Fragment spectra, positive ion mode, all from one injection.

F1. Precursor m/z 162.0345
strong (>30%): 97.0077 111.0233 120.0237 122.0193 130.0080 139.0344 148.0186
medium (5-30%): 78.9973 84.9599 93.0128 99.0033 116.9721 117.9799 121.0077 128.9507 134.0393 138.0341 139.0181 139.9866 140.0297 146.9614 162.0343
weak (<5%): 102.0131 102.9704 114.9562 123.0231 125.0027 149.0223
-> Neutral losses: CO to 134.0393, CH4O to 130.0080, C2H2O to 120.0237. Formula: undetermined. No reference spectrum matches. RT 45 s.

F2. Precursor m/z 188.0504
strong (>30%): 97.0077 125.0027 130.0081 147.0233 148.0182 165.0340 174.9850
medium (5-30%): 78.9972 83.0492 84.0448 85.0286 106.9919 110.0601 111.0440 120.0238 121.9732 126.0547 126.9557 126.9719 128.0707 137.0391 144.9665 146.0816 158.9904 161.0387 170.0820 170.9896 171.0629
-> Small ions: 85.0286 C4H5O2+, 84.0448 C4H6NO+. Formula: undetermined. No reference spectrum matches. RT 54 s.

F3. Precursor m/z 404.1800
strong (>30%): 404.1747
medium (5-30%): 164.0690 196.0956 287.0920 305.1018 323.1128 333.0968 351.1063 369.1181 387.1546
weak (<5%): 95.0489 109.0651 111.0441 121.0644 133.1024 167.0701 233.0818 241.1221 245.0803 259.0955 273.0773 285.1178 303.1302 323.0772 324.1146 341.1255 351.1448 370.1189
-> Neutral losses: NH3 to 387.1546. Small ions: 109.0651 C7H9O+. Formula: undetermined. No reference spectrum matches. RT 186 s.

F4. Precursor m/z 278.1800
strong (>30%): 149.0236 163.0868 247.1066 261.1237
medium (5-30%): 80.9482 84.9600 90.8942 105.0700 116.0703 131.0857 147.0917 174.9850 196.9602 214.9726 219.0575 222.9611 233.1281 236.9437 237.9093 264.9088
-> Small ions: 116.0703 C5H10NO2+. Formula: undetermined. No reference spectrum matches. RT 45 s.

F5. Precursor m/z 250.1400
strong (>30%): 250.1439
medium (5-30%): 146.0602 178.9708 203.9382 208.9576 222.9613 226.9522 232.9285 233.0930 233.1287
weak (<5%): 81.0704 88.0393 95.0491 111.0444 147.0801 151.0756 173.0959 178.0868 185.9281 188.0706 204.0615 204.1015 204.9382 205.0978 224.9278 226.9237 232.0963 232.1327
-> Small ions: 111.0444 C6H7O2+, 88.0393 C3H6NO2+, 81.0704 C6H9+. Formula: undetermined. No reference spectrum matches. RT 122 s.

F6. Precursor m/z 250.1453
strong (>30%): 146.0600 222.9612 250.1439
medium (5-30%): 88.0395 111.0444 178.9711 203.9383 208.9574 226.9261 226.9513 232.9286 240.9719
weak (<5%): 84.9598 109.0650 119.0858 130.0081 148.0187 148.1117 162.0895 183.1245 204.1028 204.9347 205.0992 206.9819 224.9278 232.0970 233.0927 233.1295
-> Small ions: 111.0444 C6H7O2+, 88.0395 C3H6NO2+. Formula: undetermined. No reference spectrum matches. RT 69 s.

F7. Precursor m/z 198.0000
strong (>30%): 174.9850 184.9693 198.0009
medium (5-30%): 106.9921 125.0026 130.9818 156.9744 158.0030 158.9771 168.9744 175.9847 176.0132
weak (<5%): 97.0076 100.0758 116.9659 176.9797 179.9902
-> Reads as metal adduct ion. Confidence 0.62. RT 52 s.

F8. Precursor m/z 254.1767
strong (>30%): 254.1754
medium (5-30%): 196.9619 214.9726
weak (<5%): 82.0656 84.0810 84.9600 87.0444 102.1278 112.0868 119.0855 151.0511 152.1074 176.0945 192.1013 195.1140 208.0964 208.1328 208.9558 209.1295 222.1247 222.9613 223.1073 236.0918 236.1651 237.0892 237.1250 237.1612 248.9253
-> Small ions: 152.1074 C9H14NO+, 119.0855 C9H11+, 102.1278 C6H16N+, 87.0444 C4H7O2+, 84.0810 C5H10N+, 82.0656 C5H8N+. Formula: undetermined. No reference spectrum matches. RT 42 s.

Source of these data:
Source given for the study: environmental samples
Acquired on: Q Exactive
Preparation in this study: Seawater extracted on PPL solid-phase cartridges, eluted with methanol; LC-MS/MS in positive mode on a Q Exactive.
Method: positive mode
Extract: PPL solid-phase extraction
Material: seawater dissolved organic matter
Dataset: Marine DOM Hawaii K-Bay Survey
MassIVE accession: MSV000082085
